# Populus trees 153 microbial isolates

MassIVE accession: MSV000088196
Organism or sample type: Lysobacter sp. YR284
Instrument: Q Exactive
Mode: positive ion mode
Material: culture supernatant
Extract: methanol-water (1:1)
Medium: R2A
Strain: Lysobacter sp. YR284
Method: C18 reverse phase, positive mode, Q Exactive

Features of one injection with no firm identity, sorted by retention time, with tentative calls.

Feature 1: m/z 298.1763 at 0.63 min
110.0714/19 <C5H8N3+>;
127.0503/27 <C5H7N2O2+>;
152.0569/93;
153.1389/77 <C9H17N2+>;
181.1338/64 <C10H17N2O+>;
183.1131/27 <C9H15N2O2+>;
199.1080/51 <C9H15N2O3+>;
201.1236/80 <C9H17N2O3+>;
209.1288/100 <C11H17N2O2+>;
298.1765/95 <precursor>
Best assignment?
Likely formula C14H23N3O4 ([M+H]+, ion C14H24N3O4+). (p = 0.80)

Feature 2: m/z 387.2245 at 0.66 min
110.0966/34 <C7H12N+>;
127.1232/28 <C7H15N2+>;
147.0766/56 <C5H11N2O3+>;
155.1181/71 <C8H15N2O+>;
169.1339/25 <C9H17N2O+>;
213.1237/34 <C10H17N2O3+>;
230.1140/43 <C9H16N3O4+>;
326.2079/62 <C16H28N3O4+>;
343.2346/100 <C16H31N4O4+>;
387.2242/36 <precursor>
What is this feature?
Best ion formula, uncertain: C17H31N4O6+. (p = 0.54)

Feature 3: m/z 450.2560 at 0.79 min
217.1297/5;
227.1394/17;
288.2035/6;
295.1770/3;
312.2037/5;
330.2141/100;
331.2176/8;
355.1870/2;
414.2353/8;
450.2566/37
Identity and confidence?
Not annotated.

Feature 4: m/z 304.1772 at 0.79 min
128.1071/3 <C7H14NO+>;
159.1131/2 <C7H15N2O2+>;
208.0971/2;
217.1339/4 <C13H17N2O+>;
244.1448/5 <C14H18N3O+>;
245.1288/53 <C14H17N2O2+>;
246.1322/4;
287.1505/16 <C15H19N4O2+>;
288.1540/2;
304.1771/100 <precursor>
Identity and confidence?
[M+H]+ of C15H21N5O2; a weak lead is N=C(N)NCCCC1NC(=O)C(Cc2ccccc2)NC1=O or something close to it. Class: Carboxylic acids and derivatives. (p = 0.65).
Ranked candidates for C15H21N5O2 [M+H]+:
N=C(N)NCCCC1NC(=O)C(Cc2ccccc2)NC1=O 0.65
none of these 0.35

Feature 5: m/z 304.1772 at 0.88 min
208.0970/1;
216.1498/1;
217.1338/4 <C13H17N2O+>;
244.1447/5 <C14H18N3O+>;
245.1287/53 <C14H17N2O2+>;
246.1322/4;
262.1551/1;
287.1505/17 <C15H19N4O2+>;
288.1540/2;
304.1770/100 <precursor>
Identity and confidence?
Likely N=C(N)NCCCC1NC(=O)C(Cc2ccccc2)NC1=O or a close isomer (C15H21N5O2, [M+H]+). Class: Carboxylic acids and derivatives. (p = 0.74).
Ranked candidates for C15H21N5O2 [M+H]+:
N=C(N)NCCCC1NC(=O)C(Cc2ccccc2)NC1=O 0.74
none of these 0.26

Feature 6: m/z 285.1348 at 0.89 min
110.0714/15 <C5H8N3+>;
120.0809/3 <C8H10N+>;
166.0614/11 <C7H8N3O2+>;
212.1185/11 <C13H14N3+>;
240.1134/2 <C14H14N3O+>;
244.9512/4;
257.1400/15 <C14H17N4O+>;
258.1438/1;
268.1084/8 <C15H14N3O2+>;
285.1350/100 <precursor>
Identity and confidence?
[M+H]+ of C15H16N4O2; a weak lead is CYCLO(-HIS-PHE), O=C1NC(Cc2cnc[nH]2)C(=O)NC1Cc1ccccc1 or something close to it. Class: Carboxylic acids and derivatives. (p = 0.65).
Ranked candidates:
CYCLO(-HIS-PHE), O=C1NC(Cc2cnc[nH]2)C(=O)NC1Cc1ccccc1 as [M+H]+ 0.65
Phe-his, NC(Cc1ccccc1)C(=O)NC(Cc1cnc[nH]1)C(=O)O as [M+H-H2O]+ 0.07
none of these 0.28

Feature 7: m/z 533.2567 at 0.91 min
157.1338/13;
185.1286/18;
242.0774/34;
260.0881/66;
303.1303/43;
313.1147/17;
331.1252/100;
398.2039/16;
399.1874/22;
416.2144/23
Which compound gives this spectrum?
Low-mass fragments fit 157.1338 C8H17N2O+.

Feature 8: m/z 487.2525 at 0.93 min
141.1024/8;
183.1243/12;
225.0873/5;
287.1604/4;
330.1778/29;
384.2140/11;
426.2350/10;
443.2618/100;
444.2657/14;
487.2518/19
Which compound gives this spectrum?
Losses from the precursor: CO2 to 443.2618. Low-mass fragments fit 141.1024 C7H13N2O+.

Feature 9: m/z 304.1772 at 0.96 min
132.1020/1;
216.1499/1;
217.1339/4 <C13H17N2O+>;
244.1447/5 <C14H18N3O+>;
245.1287/54 <C14H17N2O2+>;
246.1322/4;
262.1552/1;
287.1505/17 <C15H19N4O2+>;
288.1540/1;
304.1771/100 <precursor>
Which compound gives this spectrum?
[M+H]+ of C15H21N5O2; a weak lead is N=C(N)NCCCC1NC(=O)C(Cc2ccccc2)NC1=O or something close to it. Class: Carboxylic acids and derivatives. (p = 0.65).
Ranked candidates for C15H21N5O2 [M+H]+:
N=C(N)NCCCC1NC(=O)C(Cc2ccccc2)NC1=O 0.65
none of these 0.35

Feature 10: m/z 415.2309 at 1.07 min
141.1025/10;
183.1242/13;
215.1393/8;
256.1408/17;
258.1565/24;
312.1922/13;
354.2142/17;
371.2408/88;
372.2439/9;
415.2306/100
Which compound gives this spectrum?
Losses from the precursor: CO2 to 371.2408. Low-mass fragments fit 141.1025 C7H13N2O+. Ranked ion formulas (unconfirmed): C17H31N6O6+ 0.29.

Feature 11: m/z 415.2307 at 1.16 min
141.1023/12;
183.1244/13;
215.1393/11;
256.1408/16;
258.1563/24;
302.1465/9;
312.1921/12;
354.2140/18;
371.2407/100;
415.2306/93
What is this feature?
Losses from the precursor: CO2 to 371.2407. Low-mass fragments fit 141.1023 C7H13N2O+. Ranked ion formulas (unconfirmed): C17H31N6O6+ 0.12.

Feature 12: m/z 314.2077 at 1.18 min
169.1338/14 <C9H17N2O+>;
197.1287/14 <C10H17N2O2+>;
215.1394/100 <C10H19N2O3+>;
216.1429/6;
225.1601/1;
314.2076/13 <precursor>
Identity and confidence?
Likely Val-Pro-Val, CC(C)C(N)C(=O)N1CCCC1C(=O)NC(C(=O)O)C(C)C or a close isomer (C15H27N3O4, [M+H]+). (p = 0.71).
Ranked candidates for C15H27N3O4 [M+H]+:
Val-Pro-Val, CC(C)C(N)C(=O)N1CCCC1C(=O)NC(C(=O)O)C(C)C 0.71
none of these 0.29

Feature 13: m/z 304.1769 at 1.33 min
146.0813/2;
217.1339/4 <C13H17N2O+>;
244.0278/4;
244.1447/6 <C14H18N3O+>;
245.1287/48 <C14H17N2O2+>;
246.1323/3;
268.0277/2;
286.0383/3;
287.1504/17 <C15H19N4O2+>;
304.1771/100 <precursor>
Annotation?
[M+H]+ of C15H21N5O2; a weak lead is N=C(N)NCCCC1NC(=O)C(Cc2ccccc2)NC1=O or something close to it. Class: Carboxylic acids and derivatives. (p = 0.66).
Ranked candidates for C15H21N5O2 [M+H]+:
N=C(N)NCCCC1NC(=O)C(Cc2ccccc2)NC1=O 0.66
none of these 0.34

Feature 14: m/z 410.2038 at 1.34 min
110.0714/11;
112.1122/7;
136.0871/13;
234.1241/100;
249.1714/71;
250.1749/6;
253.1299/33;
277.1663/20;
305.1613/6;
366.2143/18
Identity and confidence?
Losses from the precursor: CO2 to 366.2143. Low-mass fragments fit 136.0871 C7H10N3+, 112.1122 C7H14N+, 110.0714 C5H8N3+. Ranked ion formulas (unconfirmed): C18H28N5O6+ 0.26.

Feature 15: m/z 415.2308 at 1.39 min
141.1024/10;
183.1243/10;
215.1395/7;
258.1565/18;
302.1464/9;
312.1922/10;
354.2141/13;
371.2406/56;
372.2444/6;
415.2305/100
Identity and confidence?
Losses from the precursor: CO2 to 371.2406. Ranked ion formulas (unconfirmed): C17H31N6O6+ 0.53. If right, neutral C17H30N6O6, [M+H]+. Assuming C17H31N6O6+: fragment formulas: 371.2406 C16H31N6O4+, 354.2141 C16H28N5O4+, 312.1922 C15H26N3O4+, 302.1464 C11H20N5O5+, 258.1565 C10H20N5O3+, 215.1395 C10H19N2O3+, 183.1243 C8H15N4O+, 141.1024 C7H13N2O+.

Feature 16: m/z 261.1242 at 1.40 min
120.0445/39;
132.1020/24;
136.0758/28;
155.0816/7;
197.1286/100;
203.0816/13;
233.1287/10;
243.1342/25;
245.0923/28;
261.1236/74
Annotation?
The ion is C14H17N2O3+.

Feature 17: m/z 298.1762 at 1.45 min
167.1545/100 <C10H19N2+>;
168.1578/6;
185.0922/3;
195.1494/87 <C11H19N2O+>;
196.1528/6;
201.1236/34 <C9H17N2O3+>;
211.1443/3;
223.1445/73 <C12H19N2O2+>;
224.1481/5;
298.1765/78 <precursor>
What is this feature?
Best ion formula, uncertain: C14H24N3O4+. (p = 0.52)

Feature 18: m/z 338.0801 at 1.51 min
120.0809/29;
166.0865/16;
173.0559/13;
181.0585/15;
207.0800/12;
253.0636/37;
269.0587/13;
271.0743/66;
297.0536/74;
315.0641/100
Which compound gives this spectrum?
Low-mass fragments fit 173.0559 C6H9N2O4+, 120.0809 C8H10N+.

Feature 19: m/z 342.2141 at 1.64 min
103.0391/17 <C4H7O3+>;
131.0705/5 <C6H11O3+>;
199.1446/6 <C10H19N2O2+>;
211.1444/30 <C11H19N2O2+>;
228.1710/8 <C11H22N3O2+>;
253.1664/6 <C12H21N4O2+>;
254.1503/11 <C12H20N3O3+>;
297.1552/8 <C13H21N4O4+>;
324.2046/13 <C15H26N5O3+>;
342.2150/100 <precursor>
Identity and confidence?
Likely formula C15H27N5O4 ([M+H]+, ion C15H28N5O4+). A better scan would help confirm this. (p = 0.71)

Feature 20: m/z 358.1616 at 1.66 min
102.0551/28 <C4H8NO2+>;
130.0501/8 <C5H8NO3+>;
141.1024/21 <C7H13N2O+>;
143.1181/5 <C7H15N2O+>;
148.0606/37 <C5H10NO4+>;
169.0975/6 <C8H13N2O2+>;
189.1236/6 <C8H17N2O3+>;
211.1080/100 <C10H15N2O3+>;
212.1117/6;
245.1288/18 <C14H17N2O2+>
Annotation?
Best ion formula, uncertain: C15H24N3O7+. (p = 0.53)

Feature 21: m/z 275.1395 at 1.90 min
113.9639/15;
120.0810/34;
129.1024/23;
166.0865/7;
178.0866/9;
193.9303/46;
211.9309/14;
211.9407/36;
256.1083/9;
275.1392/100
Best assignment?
The ion is C15H19N2O3+. A better scan would help confirm this.

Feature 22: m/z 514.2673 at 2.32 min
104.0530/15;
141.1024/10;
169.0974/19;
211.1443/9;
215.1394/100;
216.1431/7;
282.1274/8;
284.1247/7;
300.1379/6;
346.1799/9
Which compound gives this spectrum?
Low-mass fragments fit 169.0974 C8H13N2O2+, 141.1024 C7H13N2O+.

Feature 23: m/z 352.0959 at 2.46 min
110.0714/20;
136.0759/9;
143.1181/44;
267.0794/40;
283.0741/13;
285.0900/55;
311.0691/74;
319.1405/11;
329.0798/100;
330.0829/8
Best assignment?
Low-mass fragments fit 143.1181 C7H15N2O+, 136.0759 C8H10NO+, 110.0714 C5H8N3+.

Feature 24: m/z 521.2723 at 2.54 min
120.0445/9 <C7H6NO+>;
141.1023/11 <C7H13N2O+>;
183.1242/18 <C8H15N4O+>;
301.1661/8 <C16H21N4O2+>;
364.1983/27 <C17H26N5O4+>;
418.2340/10 <C22H32N3O5+>;
460.2558/12 <C23H34N5O5+>;
477.2826/100 <C23H37N6O5+>;
478.2856/17;
521.2722/21 <precursor>
Identity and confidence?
Best ion formula, uncertain: C24H37N6O7+. (p = 0.60)

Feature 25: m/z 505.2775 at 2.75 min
119.0857/12 <C9H11+>;
155.0705/12 <C8H11O3+>;
158.0927/7 <C6H12N3O2+>;
175.1192/42 <C6H15N4O2+>;
259.1809/26 <C16H23N2O+>;
287.1757/10 <C17H23N2O2+>;
400.2349/6 <C21H30N5O3+>;
444.2609/8 <C23H34N5O4+>;
461.2877/100 <C23H37N6O4+>;
462.2907/16
Annotation?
Likely formula C24H36N6O6 ([M+H]+, ion C24H37N6O6+). (p = 0.85)

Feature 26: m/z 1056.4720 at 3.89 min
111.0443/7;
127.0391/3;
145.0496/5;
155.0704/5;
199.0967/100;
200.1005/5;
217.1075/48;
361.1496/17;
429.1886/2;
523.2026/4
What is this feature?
Low-mass fragments fit 145.0496 C6H9O4+, 111.0443 C6H7O2+.

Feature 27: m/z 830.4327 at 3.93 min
109.1012/28 <C8H13+>;
119.0856/34 <C9H11+>;
141.0546/42 <C7H9O3+>;
155.0704/40 <C8H11O3+>;
197.0962/72 <C14H13O+>;
231.1382/40 <C15H19O2+>;
249.1487/39 <C15H21O3+>;
325.1801/75 <C21H25O3+>;
353.1750/100 <C22H25O4+>;
371.1855/37 <C22H27O5+>
Annotation?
Best ion formula, uncertain: C44H64NO14+. This ion alone may not settle the call. (p = 0.78)

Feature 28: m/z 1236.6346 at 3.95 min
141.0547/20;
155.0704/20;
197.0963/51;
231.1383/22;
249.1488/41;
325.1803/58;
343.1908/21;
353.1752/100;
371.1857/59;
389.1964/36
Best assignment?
Low-mass fragments fit 155.0704 C8H11O3+, 141.0547 C7H9O3+.

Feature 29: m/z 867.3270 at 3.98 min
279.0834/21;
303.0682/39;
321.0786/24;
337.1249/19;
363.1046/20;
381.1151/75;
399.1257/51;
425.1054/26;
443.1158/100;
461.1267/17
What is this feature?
Unassigned.

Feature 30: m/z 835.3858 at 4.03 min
163.0369/4;
240.7945/2;
259.9793/2;
288.1334/12 <C15H21NaO4+•>;
377.4618/1;
385.1983/4 <C21H30NaO5+>;
411.1797/2;
429.1889/100 <C22H30NaO7+>;
430.1930/12;
794.7272/2
Which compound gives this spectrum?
Best ion formula, uncertain: C44H60NaO14+. (p = 0.69)
